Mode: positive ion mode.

add_spectrum(title="F1", precursorMz=369.3472, chargeState="1+", masses=[55.0537, 57.0704, 58.0647, 67.0539, 69.0696, 71.0835, 81.0696, 88.0743, 142.0755, 248.9832], heights=[54, 92, 42, 100, 59, 24, 77, 54, 9, 10], ann=["C4H7+", "C4H9+", "C3H8N+", "C5H7+", "C5H9+", "", "C6H9+", "C4H10NO+", "", ""])
Assignment: Tentative composition C22H45N2O2+. This ion alone may not settle the call. Elutes at 359 s.

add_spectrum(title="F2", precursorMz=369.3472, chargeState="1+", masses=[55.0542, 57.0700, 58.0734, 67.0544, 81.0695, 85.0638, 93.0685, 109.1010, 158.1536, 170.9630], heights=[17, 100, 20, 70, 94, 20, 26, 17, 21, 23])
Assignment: Formula candidates: C22H45N2O2+, score 0.63. If right, neutral C22H44N2O2, [M+H]+. Under C22H45N2O2+: assigned ions: 158.1536 C9H20NO+, 109.1010 C8H13+, 93.0685 C7H9+, 85.0638 C5H9O+, 81.0695 C6H9+, 67.0544 C5H7+, 57.0700 C4H9+, 55.0542 C4H7+. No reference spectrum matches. Elutes at 359 s.

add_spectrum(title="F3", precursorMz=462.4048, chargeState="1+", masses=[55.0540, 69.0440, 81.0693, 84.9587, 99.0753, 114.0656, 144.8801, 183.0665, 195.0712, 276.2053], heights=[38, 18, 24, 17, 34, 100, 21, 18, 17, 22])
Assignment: By mass alone: 114.0656 C4H8N3O+, 81.0693 C6H9+, 69.0440 C3H5N2+, 55.0540 C4H7+. Formula: undetermined. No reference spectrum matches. Elutes at 350 s.

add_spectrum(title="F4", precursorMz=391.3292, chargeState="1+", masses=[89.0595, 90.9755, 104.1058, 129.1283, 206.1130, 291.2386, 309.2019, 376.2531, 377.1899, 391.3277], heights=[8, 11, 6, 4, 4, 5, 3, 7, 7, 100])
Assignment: By mass alone: 104.1058 C5H14NO+, 89.0595 C4H9O2+. Often a marker: 104.1058 (choline), 89.0595 (polyethylene glycol unit); isomers are possible. Formula: undetermined. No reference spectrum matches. Elutes at 350 s.

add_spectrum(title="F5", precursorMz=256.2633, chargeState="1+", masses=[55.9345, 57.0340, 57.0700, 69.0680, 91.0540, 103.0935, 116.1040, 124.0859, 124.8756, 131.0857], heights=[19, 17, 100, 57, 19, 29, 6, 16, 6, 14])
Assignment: Composition C16H34NO+; not identified further. Elutes at 351 s.

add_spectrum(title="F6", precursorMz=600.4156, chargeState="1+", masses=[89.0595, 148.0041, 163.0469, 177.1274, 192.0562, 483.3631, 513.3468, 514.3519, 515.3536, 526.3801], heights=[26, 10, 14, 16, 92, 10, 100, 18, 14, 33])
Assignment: By mass alone: 89.0595 C4H9O2+. Often a marker: 89.0595 (polyethylene glycol unit); isomers are possible. Formula: undetermined. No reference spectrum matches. Elutes at 357 s.

add_spectrum(title="F7", precursorMz=684.4886, chargeState="1+", masses=[57.0702, 90.9777, 127.1105, 171.1371, 172.1422, 676.8937, 684.4873], heights=[4, 5, 3, 100, 18, 7, 42], ann=["", "", "", "C10H19O2+", "", "", "precursor"])
Assignment: Tentatively CCCCC(CC)C(=O)OCCOCCOCCOCCOCCOCCOCCOCCOCCOC(=O)C(CC)CCCC or a related isomer (C34H66O12, [M+NH4]+). This scan alone may not settle the call. Elutes at 354 s.
Chance of each structure for C34H66O12 [M+NH4]+: CCCCC(CC)C(=O)OCCOCCOCCOCCOCCOCCOCCOCCOCCOC(=O)C(CC)CCCC: 0.39 | CCCCCCCC(=O)OCCOCCOCCOCCOCCOCCOCCOCCOCCOC(=O)C(CC)CCCC: 0.07 | CCCCCCCC(=O)OCCOCCOCCOCCOCCOCCOCCOCCOCCOC(=O)CCCCCCC: 0.03 | not listed: 0.51

add_spectrum(title="F8", precursorMz=684.4886, chargeState="1+", masses=[171.1373, 172.1394, 684.4870], heights=[100, 8, 27], ann=["C10H19O2+", "", "precursor"])
Assignment: Tentative composition C34H70NO12+. Elutes at 353 s.
Chance of each structure for C34H66O12 [M+NH4]+: CCCCC(CC)C(=O)OCCOCCOCCOCCOCCOCCOCCOCCOCCOC(=O)C(CC)CCCC: 0.10 | not listed: 0.90

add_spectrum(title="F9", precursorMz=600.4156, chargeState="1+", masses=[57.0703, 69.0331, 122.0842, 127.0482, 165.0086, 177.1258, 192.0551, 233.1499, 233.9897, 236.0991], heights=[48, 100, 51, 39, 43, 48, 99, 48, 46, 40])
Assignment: By mass alone: 69.0331 C4H5O+, 57.0703 C4H9+. Formula: undetermined. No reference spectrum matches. Elutes at 357 s.

add_spectrum(title="F10", precursorMz=684.4886, chargeState="1+", masses=[57.0702, 117.0881, 171.1375, 172.1412], heights=[25, 4, 100, 15], ann=["C4H9+", "", "C10H19O2+", ""])
Assignment: Ion C34H70NO12+, likely [M+NH4]+ of C34H66O12; structure open. Elutes at 354 s.
Chance of each structure for C34H66O12 [M+NH4]+: CCCCCCCC(=O)OCCOCCOCCOCCOCCOCCOCCOCCOCCOC(=O)CCCCCCC: 0.46 | CCCCC(CC)C(=O)OCCOCCOCCOCCOCCOCCOCCOCCOCCOC(=O)C(CC)CCCC: 0.09 | CCCCCCCC(=O)OCCOCCOCCOCCOCCOCCOCCOCCOCCOC(=O)C(CC)CCCC: 0.04 | not listed: 0.41

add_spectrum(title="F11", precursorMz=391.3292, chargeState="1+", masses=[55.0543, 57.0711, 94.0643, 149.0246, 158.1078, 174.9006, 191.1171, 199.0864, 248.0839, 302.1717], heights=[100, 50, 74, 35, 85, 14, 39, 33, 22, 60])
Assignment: By mass alone: 94.0643 C6H8N+, 55.0543 C4H7+. Formula: undetermined. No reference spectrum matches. Elutes at 358 s.

add_spectrum(title="F12", precursorMz=684.4886, chargeState="1+", masses=[127.1107, 171.1374, 172.1414, 684.4894], heights=[3, 100, 5, 45], ann=["", "C10H19O2+", "", "precursor"])
Assignment: Tentatively CCCCC(CC)C(=O)OCCOCCOCCOCCOCCOCCOCCOCCOCCOC(=O)C(CC)CCCC or a related isomer (C34H66O12, [M+NH4]+). This scan alone may not settle the call. Elutes at 350 s.
Chance of each structure for C34H66O12 [M+NH4]+: CCCCC(CC)C(=O)OCCOCCOCCOCCOCCOCCOCCOCCOCCOC(=O)C(CC)CCCC: 0.39 | CCCCCCCC(=O)OCCOCCOCCOCCOCCOCCOCCOCCOCCOC(=O)C(CC)CCCC: 0.07 | CCCCCCCC(=O)OCCOCCOCCOCCOCCOCCOCCOCCOCCOC(=O)CCCCCCC: 0.03 | not listed: 0.51

add_spectrum(title="F13", precursorMz=369.3472, chargeState="1+", masses=[71.0854, 73.0469, 82.0746, 85.1003, 89.0587, 123.1163, 158.1531, 159.1569, 186.2208, 369.3455], heights=[7, 9, 7, 10, 9, 8, 52, 20, 100, 8], ann=["C5H11+", "", "", "C6H13+", "", "C9H15+", "C9H20NO+", "", "C12H28N+", "precursor"])
Assignment: Tentative composition C22H45N2O2+. Elutes at 358 s.

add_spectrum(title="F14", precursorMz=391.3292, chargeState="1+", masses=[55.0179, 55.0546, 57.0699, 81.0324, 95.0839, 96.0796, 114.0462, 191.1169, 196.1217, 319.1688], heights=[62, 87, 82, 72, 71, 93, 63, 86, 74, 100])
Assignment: By mass alone: 96.0796 C6H10N+, 57.0699 C4H9+, 55.0546 C4H7+, 55.0179 C3H3O+. Formula: undetermined. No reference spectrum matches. Elutes at 352 s.

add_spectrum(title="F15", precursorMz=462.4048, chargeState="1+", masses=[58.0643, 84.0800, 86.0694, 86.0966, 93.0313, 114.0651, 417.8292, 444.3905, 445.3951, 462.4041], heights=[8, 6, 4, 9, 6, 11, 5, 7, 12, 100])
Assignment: By mass alone: 114.0651 C4H8N3O+, 86.0966 C5H12N+, 84.0800 C5H10N+, 58.0643 C3H8N+. Often a marker: 86.0966 (leucine or isoleucine immonium), 84.0800 (lysine or pipecolate immonium); isomers are possible. Formula: undetermined. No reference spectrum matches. Elutes at 350 s.

add_spectrum(title="F16", precursorMz=256.2633, chargeState="1+", masses=[55.0182, 55.0541, 57.0704, 69.0683, 72.0445, 74.0602, 77.0388, 83.9289, 115.0547, 167.0860], heights=[88, 100, 52, 42, 22, 22, 24, 45, 26, 26], ann=["C3H3O+", "C4H7+", "C4H9+", "", "C3H6NO+", "C3H8NO+", "", "", "", ""])
Assignment: Ion C16H34NO+, likely [M+H]+ of C16H33NO; structure open. Elutes at 353 s.
Chance of each structure for C16H33NO [M+H]+: Palmitamide, CCCCCCCCCCCCCCCC(N)=O: 0.34 | 3-amino-2,4-dibutyl-2,4-diethylcyclobutan-1-ol, CCCCC1(CC)C(N)C(CC)(CCCC)C1O: 0.04 | not listed: 0.62

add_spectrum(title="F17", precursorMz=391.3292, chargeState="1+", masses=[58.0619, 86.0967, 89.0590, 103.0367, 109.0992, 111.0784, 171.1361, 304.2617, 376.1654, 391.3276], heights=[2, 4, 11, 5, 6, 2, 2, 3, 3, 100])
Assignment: By mass alone: 89.0590 C4H9O2+, 86.0967 C5H12N+. Often a marker: 89.0590 (polyethylene glycol unit), 86.0967 (leucine or isoleucine immonium); isomers are possible. Formula: undetermined. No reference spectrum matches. Elutes at 355 s.

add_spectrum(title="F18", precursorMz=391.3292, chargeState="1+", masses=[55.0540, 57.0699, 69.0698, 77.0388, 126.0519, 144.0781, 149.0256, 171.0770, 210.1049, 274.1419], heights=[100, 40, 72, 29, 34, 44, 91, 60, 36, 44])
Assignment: By mass alone: 77.0388 C6H5+, 69.0698 C5H9+, 57.0699 C4H9+, 55.0540 C4H7+. Formula: undetermined. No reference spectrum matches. Elutes at 355 s.

add_spectrum(title="F19", precursorMz=369.3472, chargeState="1+", masses=[51.9386, 55.0546, 57.0704, 65.0374, 67.0548, 73.0460, 79.0531, 81.0693, 134.8979, 136.9521], heights=[22, 33, 100, 28, 53, 21, 20, 59, 13, 28], ann=["", "C4H7+", "C4H9+", "C5H5+", "C5H7+", "", "C6H7+", "C6H9+", "", ""])
Assignment: Tentative composition C22H45N2O2+. This ion alone may not settle the call. Elutes at 356 s.

add_spectrum(title="F20", precursorMz=369.3472, chargeState="1+", masses=[57.0699, 58.0727, 67.0550, 71.0862, 73.0462, 73.0642, 81.0689, 82.0726, 124.9917, 158.1539], heights=[100, 16, 21, 24, 44, 13, 52, 16, 17, 21], ann=["C4H9+", "", "", "C5H11+", "", "C4H9O+", "C6H9+", "", "", "C9H20NO+"])
Assignment: Tentative composition C22H45N2O2+. Elutes at 357 s.

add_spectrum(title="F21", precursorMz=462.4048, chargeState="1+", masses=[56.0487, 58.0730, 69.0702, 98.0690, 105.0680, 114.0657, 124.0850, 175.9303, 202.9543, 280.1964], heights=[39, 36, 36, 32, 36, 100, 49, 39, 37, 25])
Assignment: By mass alone: 114.0657 C4H8N3O+, 69.0702 C5H9+, 56.0487 C3H6N+. Formula: undetermined. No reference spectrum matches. Elutes at 355 s.

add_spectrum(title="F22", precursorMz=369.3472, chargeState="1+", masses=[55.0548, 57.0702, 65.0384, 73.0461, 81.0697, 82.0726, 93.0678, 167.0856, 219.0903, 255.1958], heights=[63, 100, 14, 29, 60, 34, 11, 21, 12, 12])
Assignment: By mass alone: 167.0856 C13H11+, 81.0697 C6H9+, 65.0384 C5H5+, 57.0702 C4H9+, 55.0548 C4H7+. Formula: undetermined. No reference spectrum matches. Elutes at 357 s.

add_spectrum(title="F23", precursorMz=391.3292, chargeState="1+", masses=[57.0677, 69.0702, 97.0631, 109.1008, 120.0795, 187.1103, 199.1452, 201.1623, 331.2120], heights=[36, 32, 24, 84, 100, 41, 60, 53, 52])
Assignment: By mass alone: 120.0795 C8H10N+, 109.1008 C8H13+, 69.0702 C5H9+. Often a marker: 120.0795 (phenylalanine immonium); isomers are possible. Formula: undetermined. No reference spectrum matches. Elutes at 350 s.

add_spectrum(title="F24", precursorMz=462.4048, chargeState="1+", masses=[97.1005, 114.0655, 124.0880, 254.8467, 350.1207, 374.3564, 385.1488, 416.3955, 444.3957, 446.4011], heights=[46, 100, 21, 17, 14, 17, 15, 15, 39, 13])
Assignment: By mass alone: 114.0655 C4H8N3O+, 97.1005 C7H13+. Formula: undetermined. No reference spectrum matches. Elutes at 355 s.

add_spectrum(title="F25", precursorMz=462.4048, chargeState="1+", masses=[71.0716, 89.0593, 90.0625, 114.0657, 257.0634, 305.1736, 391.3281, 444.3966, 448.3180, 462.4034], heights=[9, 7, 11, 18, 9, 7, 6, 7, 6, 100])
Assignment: By mass alone: 114.0657 C4H8N3O+, 89.0593 C4H9O2+. Often a marker: 89.0593 (polyethylene glycol unit); isomers are possible. Formula: undetermined. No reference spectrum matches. Elutes at 355 s.

add_spectrum(title="F26", precursorMz=369.3472, chargeState="1+", masses=[57.0700, 58.0740, 67.0545, 71.0852, 81.0696, 103.0400, 144.0539, 145.0092, 158.1520, 327.1518], heights=[100, 16, 25, 17, 67, 18, 19, 13, 15, 13], ann=["C4H9+", "", "C5H7+", "C5H11+", "C6H9+", "", "", "", "", ""])
Assignment: Tentative composition C22H45N2O2+. Elutes at 356 s.

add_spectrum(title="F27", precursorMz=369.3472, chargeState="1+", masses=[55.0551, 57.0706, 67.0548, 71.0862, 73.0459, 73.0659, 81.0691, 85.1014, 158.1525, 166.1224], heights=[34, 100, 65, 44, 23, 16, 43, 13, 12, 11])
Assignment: By mass alone: 166.1224 C10H16NO+, 85.1014 C6H13+, 81.0691 C6H9+. Formula: undetermined. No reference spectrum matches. Elutes at 359 s.

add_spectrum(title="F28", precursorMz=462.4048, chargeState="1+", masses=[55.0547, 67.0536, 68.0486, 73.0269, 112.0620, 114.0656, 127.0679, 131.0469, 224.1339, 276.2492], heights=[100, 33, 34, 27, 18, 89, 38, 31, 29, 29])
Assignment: By mass alone: 114.0656 C4H8N3O+, 68.0486 C4H6N+, 67.0536 C5H7+, 55.0547 C4H7+. Formula: undetermined. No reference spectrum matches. Elutes at 353 s.

add_spectrum(title="F29", precursorMz=256.2633, chargeState="1+", masses=[55.0547, 57.0339, 57.0703, 58.0726, 71.0859, 81.0698, 83.0859, 88.0750, 102.0906, 130.1218], heights=[17, 11, 100, 10, 11, 9, 10, 19, 14, 8], ann=["C4H7+", "C3H5O+", "C4H9+", "", "C5H11+", "C6H9+", "C6H11+", "C4H10NO+", "C5H12NO+", "C7H16NO+"])
Assignment: Ion C16H34NO+, likely [M+H]+ of C16H33NO; structure open. Elutes at 352 s.
Chance of each structure for C16H33NO [M+H]+: Palmitamide, CCCCCCCCCCCCCCCC(N)=O: 0.30 | not listed: 0.70

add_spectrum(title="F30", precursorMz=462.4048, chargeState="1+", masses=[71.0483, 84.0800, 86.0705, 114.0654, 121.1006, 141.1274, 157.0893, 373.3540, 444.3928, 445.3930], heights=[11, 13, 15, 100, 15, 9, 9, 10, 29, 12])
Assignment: Neutral losses: H2O to 444.3928. Formula candidates: C28H52N3O2+, score 0.81. If right, neutral C28H51N3O2, [M+H]+. Under C28H52N3O2+: fragments: 444.3928 C28H50N3O+, 141.1274 C9H17O+, 121.1006 C9H13+, 114.0654 C4H8N3O+, 86.0705 C3H8N3+, 84.0800 C5H10N+, 71.0483 C4H7O+. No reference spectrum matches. Elutes at 353 s.

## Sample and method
Species: Tunicata
Instrument: 6545 Q-TOF LC/MS
Preparation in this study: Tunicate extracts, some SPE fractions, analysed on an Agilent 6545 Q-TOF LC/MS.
Method: Agilent 6545 Q-TOF LC/MS
Material: tunicate
Title: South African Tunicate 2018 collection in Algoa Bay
